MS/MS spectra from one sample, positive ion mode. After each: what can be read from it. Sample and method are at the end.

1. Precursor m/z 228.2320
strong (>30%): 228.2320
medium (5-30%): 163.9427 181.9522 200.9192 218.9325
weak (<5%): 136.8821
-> Likely inorganic or metal-containing ion. A better scan would help confirm this. (p = 0.78). Eluted at 1.3 min.

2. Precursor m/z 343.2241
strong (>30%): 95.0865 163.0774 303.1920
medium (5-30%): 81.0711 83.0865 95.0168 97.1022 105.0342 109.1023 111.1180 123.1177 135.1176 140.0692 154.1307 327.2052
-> Fragments with one fitting formula: 135.1176 C10H15+, 123.1177 C9H15+, 95.0865 C7H11+, 83.0865 C6H11+. Eluted at 5.1 min.

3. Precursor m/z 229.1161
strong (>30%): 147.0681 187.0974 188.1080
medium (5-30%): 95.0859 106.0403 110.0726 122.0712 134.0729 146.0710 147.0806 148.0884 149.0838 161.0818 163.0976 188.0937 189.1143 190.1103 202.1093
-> Fragments with one fitting formula: 146.0710 C8H8N3+, 122.0712 C6H8N3+, 106.0403 C5H4N3+. Eluted at 6.6 min.

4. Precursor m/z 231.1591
strong (>30%): 149.1326 [C11H17+] 231.1629
medium (5-30%): 81.0710 [C6H9+] 82.9163 83.0867 [C6H11+] 84.9611 93.0714 95.0863 [C7H11+] 111.0818 148.0877 [C10H12O+•] 149.0725 150.1368 159.1174 [C12H15+] 164.9837 167.1438 [C11H19O+] 174.1287 201.9517
-> Likely formula C12H22O4 ([M+H]+, ion C12H23O4+). (p = 0.86). Eluted at 4.0 min.
Candidates for C12H22O4 [M+H]+, with the chance of each: Dodecanedioic acid, O=C(O)CCCCCCCCCCC(=O)O 0.30; not listed 0.70

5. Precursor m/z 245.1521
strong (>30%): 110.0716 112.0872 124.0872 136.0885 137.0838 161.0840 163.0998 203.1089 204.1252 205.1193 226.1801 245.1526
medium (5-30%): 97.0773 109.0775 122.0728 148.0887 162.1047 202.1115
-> Fragments with one fitting formula: 124.0872 C6H10N3+, 112.0872 C5H10N3+, 110.0716 C5H8N3+. Eluted at 7.0 min.

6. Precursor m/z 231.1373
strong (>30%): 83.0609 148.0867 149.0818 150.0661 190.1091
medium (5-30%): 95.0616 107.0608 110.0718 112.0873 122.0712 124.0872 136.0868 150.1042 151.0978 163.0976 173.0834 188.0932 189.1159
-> Fragments with one fitting formula: 124.0872 C6H10N3+, 112.0873 C5H10N3+, 83.0609 C4H7N2+. Eluted at 5.9 min.

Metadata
Source given for the study: drinking fountain
Acquired on: Q Exactive
Preparation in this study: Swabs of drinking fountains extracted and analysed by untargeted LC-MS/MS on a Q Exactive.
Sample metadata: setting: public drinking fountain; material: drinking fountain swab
Title: Wide MS Course Human Habitat Group 5
MassIVE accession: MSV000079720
